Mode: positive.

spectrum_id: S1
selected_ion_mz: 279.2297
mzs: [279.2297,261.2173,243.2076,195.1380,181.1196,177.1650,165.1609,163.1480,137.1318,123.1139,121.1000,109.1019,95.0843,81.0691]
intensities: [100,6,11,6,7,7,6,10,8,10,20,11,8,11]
Tentative composition C18H31O2+. Elutes at 5.8 min.

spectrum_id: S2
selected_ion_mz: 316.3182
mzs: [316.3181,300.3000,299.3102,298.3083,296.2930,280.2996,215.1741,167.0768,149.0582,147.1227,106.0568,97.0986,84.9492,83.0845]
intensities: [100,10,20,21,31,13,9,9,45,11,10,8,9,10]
Tentative composition C19H42NO2+. This scan alone may not settle the call. Elutes at 5.8 min.

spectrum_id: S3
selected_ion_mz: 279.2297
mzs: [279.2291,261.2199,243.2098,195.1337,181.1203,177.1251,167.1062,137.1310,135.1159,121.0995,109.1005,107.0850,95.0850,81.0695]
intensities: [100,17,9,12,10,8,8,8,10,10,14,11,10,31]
Likely the lipid FA 18:3 (C18H30O2, [M+H]+). Elutes at 5.8 min.
Peak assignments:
81.0695: C6H9+ (C12H22O2 lost)
95.0850: C7H11+ (C11H20O2 lost)
107.0850: C8H11+ (C10H20O2 lost)
109.1005: C8H13+ (C10H18O2 lost)
135.1159: C10H15+ (C8H16O2 lost)
137.1310: C10H17+ (C8H14O2 lost)
167.1062: C10H15O2+ (C8H16 lost)
243.2098: C18H27+ (2 H2O lost)
261.2199: C18H29O+ (H2O lost)
279.2291: C18H31O2+ (precursor)

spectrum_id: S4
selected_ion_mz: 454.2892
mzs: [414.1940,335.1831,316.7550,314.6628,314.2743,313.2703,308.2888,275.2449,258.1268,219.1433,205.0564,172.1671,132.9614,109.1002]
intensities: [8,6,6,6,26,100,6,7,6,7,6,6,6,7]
Tentative composition C21H45NO7P+. Elutes at 5.8 min.

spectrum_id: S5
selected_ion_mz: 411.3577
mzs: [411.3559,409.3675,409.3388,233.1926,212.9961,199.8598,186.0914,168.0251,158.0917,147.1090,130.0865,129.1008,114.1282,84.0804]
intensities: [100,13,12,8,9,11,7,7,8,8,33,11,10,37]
C24H47N2O3+; most likely C24H46N2O3 as [M+H]+. No structure assigned. Elutes at 5.8 min.

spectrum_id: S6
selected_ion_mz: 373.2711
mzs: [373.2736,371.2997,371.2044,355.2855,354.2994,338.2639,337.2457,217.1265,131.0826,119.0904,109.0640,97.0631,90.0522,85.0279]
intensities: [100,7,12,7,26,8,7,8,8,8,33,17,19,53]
Tentative composition C24H37O3+. This scan alone may not settle the call. Elutes at 5.9 min.

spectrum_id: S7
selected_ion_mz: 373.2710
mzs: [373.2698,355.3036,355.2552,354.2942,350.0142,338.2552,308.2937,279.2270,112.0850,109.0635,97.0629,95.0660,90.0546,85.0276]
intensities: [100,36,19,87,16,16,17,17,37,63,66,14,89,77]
Tentative composition C24H37O3+. This scan alone may not settle the call. Elutes at 5.9 min.

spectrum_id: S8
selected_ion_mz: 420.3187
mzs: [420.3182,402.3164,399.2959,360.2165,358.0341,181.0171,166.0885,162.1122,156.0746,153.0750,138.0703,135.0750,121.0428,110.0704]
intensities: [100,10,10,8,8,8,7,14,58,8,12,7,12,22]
Composition C24H42N3O3+; not identified further. This scan alone may not settle the call. Elutes at 5.9 min.

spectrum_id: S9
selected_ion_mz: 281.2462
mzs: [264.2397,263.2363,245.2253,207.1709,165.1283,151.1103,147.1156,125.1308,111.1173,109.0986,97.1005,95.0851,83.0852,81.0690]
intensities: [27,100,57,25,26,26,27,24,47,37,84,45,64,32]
C18H33O2+; most likely C18H32O2 as [M+H]+. No structure assigned. Elutes at 6.0 min.
Peak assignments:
81.0690: C6H9+
83.0852: C6H11+ (C12H22O2 lost)
95.0851: C7H11+ (C11H22O2 lost)
97.1005: C7H13+ (C11H20O2 lost)
111.1173: C8H15+ (C10H18O2 lost)
147.1156: C11H15+ (C7H18O2 lost)
151.1103: C10H15O+ (C8H18O lost)
165.1283: C11H17O+ (C7H16O lost)
245.2253: C18H29+ (2 H2O lost)
263.2363: C18H31O+ (H2O lost)

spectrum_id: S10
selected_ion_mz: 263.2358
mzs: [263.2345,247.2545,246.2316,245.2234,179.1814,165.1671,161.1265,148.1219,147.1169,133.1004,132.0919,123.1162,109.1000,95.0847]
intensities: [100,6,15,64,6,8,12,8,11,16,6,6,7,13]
Composition C18H31O+; not identified further. Elutes at 6.0 min.

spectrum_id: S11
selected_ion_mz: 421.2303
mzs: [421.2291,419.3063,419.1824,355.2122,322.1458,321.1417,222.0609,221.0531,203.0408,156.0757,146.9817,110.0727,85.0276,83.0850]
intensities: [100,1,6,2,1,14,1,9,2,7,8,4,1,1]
Tentatively Tri(butoxyethyl)phosphate, CCCCOCCOP(=O)(OCCOCCCC)OCCOCCCC (C18H39O7P, [M+Na]+). Likely class: Organic phosphoric acids and derivatives. Elutes at 6.0 min.
Chance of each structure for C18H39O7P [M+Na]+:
Tri(butoxyethyl)phosphate, CCCCOCCOP(=O)(OCCOCCCC)OCCOCCCC, p=61%
other, p=39%
Peak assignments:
83.0850: C6H11+
85.0276: C4H5O2+
146.9817: C2H5NaO4P+
221.0531: C6H15NaO5P+
321.1417: C12H27NaO6P+ (C6H12O lost)
421.2291: C18H39NaO7P+ (precursor)

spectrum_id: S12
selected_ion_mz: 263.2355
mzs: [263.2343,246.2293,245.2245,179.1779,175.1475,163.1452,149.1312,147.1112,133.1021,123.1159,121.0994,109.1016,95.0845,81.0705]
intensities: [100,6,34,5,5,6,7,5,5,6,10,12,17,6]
Composition C18H31O+; not identified further. This scan alone may not settle the call. Elutes at 6.0 min.
Peak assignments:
81.0705: C6H9+ (C12H22O lost)
95.0845: C7H11+ (C11H20O lost)
109.1016: C8H13+ (C10H18O lost)
123.1159: C9H15+ (C9H16O lost)
133.1021: C10H13+ (C8H18O lost)
149.1312: C11H17+ (C7H14O lost)
175.1475: C13H19+ (C5H12O lost)
179.1779: C13H23+ (C5H8O lost)
245.2245: C18H29+ (H2O lost)
263.2343: C18H31O+ (precursor)

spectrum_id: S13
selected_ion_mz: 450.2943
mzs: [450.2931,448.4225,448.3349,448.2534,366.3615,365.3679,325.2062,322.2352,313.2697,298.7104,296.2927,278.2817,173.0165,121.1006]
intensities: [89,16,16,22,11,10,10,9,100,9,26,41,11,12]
Tentative composition C22H45NO6P+. This scan alone may not settle the call. Elutes at 6.0 min.

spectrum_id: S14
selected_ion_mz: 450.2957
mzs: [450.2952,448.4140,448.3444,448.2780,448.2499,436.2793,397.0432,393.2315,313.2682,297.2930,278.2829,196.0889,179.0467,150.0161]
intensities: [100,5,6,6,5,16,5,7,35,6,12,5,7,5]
Tentative composition C22H45NO6P+. This scan alone may not settle the call. Elutes at 6.0 min.

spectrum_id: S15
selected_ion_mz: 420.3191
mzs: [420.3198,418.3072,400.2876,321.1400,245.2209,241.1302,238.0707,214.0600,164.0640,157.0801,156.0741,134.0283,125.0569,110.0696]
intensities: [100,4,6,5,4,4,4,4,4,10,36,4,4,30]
Composition C24H42N3O3+; not identified further. This scan alone may not settle the call. Elutes at 6.0 min.

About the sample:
Source: Homo sapiens
MS platform: impact
Time: day 2
Material: feces
Extract: ethanol-water (9:1)
Method: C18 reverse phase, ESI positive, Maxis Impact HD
Clinical group: healthy
Title: Malawi Legume Study
Accession: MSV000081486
